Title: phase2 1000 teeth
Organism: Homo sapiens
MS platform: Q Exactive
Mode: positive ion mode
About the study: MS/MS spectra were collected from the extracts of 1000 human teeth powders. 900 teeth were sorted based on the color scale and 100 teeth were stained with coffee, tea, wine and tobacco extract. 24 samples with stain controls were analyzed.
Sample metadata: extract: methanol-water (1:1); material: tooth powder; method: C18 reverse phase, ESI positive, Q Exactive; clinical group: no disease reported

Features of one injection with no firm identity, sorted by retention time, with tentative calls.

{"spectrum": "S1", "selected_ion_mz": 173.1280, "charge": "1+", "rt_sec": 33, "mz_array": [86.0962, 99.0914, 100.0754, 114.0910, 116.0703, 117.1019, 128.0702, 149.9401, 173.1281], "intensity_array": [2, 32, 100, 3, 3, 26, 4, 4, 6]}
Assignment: [M+H]+ of C8H16N2O2; best candidate, uncertain: N-[2-(propanoylamino)ethyl]propanamide, CCC(=O)NCCNC(=O)CC. Likely class: Carboxylic acids and derivatives.
Structure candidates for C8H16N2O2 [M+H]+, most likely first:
52% N-[2-(propanoylamino)ethyl]propanamide, CCC(=O)NCCNC(=O)CC
48% other
Assigned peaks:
99.0914 C5H11N2+ (C3H6O2 lost)
100.0754 C5H10NO+ (C3H7NO lost)
117.1019 C5H13N2O+ (C3H4O lost)
128.0702 C6H10NO2+ (C2H7N lost)
173.1281 precursor

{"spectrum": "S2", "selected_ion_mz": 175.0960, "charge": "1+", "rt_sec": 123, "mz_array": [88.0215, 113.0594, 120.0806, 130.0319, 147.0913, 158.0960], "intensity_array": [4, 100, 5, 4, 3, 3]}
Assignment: Likely formula C8H14O4 ([M+H]+, ion C8H15O4+). A better scan would help confirm this.
Structure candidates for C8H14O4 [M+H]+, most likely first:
21% 2-(2-hydroxyethoxy)ethyl 2-methylprop-2-enoate, C=C(C)C(=O)OCCOCCO
79% other
Assigned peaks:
113.0594 C6H9O2+ (C2H6O2 lost)

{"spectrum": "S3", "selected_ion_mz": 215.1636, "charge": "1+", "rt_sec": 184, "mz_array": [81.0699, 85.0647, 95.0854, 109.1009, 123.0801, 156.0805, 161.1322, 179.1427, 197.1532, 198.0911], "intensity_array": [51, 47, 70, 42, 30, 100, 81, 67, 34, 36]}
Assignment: Likely formula C12H22O3 ([M+H]+, ion C12H23O3+).
Assigned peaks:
81.0699 C6H9+
85.0647 C5H9O+
95.0854 C7H11+
109.1009 C8H13+
161.1322 C12H17+ (3 H2O lost)
179.1427 C12H19O+ (2 H2O lost)
197.1532 C12H21O2+ (H2O lost)

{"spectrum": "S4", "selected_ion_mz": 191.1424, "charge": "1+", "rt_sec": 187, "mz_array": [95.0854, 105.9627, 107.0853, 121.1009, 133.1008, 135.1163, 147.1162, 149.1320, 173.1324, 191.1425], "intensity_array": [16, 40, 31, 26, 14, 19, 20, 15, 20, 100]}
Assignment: Ion formula C13H19O+; adduct and structure open.
Assigned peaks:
95.0854 C7H11+ (C6H8O lost)
107.0853 C8H11+ (C5H8O lost)
121.1009 C9H13+ (C4H6O lost)
133.1008 C10H13+ (C3H6O lost)
135.1163 C10H15+ (C3H4O lost)
147.1162 C11H15+ (C2H4O lost)
149.1320 C11H17+ (C2H2O lost)
173.1324 C13H17+ (H2O lost)
191.1425 precursor

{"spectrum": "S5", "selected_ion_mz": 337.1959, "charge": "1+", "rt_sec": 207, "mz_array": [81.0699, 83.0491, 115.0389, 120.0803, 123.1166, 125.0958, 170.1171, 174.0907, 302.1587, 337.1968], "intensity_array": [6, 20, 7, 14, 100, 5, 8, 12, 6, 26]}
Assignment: Formula candidates: C14H29N2O7+ 0.62. If right, neutral C14H28N2O7, [M+H]+. Under C14H29N2O7+: fragments: 302.1587 C14H24NO6+, 174.0907 C11H12NO+, 170.1171 C9H16NO2+, 125.0958 C8H13O+, 123.1166 C9H15+, 120.0803 C8H10N+, 115.0389 C5H7O3+, 83.0491 C5H7O+, 81.0699 C6H9+.

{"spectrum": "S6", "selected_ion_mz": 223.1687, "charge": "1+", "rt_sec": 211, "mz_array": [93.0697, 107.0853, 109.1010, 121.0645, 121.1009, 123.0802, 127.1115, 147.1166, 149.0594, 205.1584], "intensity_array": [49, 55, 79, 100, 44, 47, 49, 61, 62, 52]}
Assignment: Likely formula C14H22O2 ([M+H]+, ion C14H23O2+).
Assigned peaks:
93.0697 C7H9+
107.0853 C8H11+
109.1010 C8H13+
121.0645 C8H9O+
121.1009 C9H13+
123.0802 C8H11O+
127.1115 C8H15O+ (C6H8O lost)
147.1166 C11H15+ (C3H8O2 lost)
205.1584 C14H21O+ (H2O lost)

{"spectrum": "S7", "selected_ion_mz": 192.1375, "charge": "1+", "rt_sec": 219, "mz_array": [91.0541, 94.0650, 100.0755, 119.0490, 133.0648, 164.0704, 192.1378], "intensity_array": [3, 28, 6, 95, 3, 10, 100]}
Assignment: [M+H]+ of C12H17NO; best candidate, uncertain: DEET, CCN(CC)C(=O)c1cccc(C)c1. Likely class: Benzene and substituted derivatives.
Structure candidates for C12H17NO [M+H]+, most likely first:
57% DEET, CCN(CC)C(=O)c1cccc(C)c1
43% other
Assigned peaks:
94.0650 C6H8N+ (C6H10O lost)
100.0755 C5H10NO+ (C7H8 lost)
119.0490 C8H7O+ (C4H11N lost)
192.1378 precursor

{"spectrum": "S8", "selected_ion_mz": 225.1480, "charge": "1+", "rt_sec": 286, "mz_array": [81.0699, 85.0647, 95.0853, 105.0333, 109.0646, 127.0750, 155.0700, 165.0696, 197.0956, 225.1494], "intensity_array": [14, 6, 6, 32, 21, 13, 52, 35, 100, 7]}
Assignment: Ion formula C13H21O3+; adduct and structure open.

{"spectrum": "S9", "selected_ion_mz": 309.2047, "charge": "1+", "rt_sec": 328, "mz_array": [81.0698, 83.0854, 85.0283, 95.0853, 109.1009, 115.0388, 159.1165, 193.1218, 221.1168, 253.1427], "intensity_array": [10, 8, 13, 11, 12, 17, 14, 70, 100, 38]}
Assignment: Likely formula C18H28O4 ([M+H]+, ion C18H29O4+).
Assigned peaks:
81.0698 C6H9+
83.0854 C6H11+
85.0283 C4H5O2+
95.0853 C7H11+
109.1009 C8H13+
115.0388 C5H7O3+
159.1165 C12H15+
193.1218 C12H17O2+
221.1168 C13H17O3+ (C5H12O lost)
253.1427 C14H21O4+ (C4H8 lost)

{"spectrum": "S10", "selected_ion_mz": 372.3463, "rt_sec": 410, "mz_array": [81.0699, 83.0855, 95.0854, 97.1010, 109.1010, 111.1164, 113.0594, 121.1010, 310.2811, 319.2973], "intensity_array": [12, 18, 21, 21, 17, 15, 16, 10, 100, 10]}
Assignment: Likely formula C22H42O3 ([M+NH4]+, ion C22H46NO3+).
Assigned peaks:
81.0699 C6H9+
83.0855 C6H11+
95.0854 C7H11+
97.1010 C7H13+
109.1010 C8H13+
111.1164 C8H15+
113.0594 C6H9O2+
121.1010 C9H13+
319.2973 C22H39O+ (2 H2O + NH3 lost)
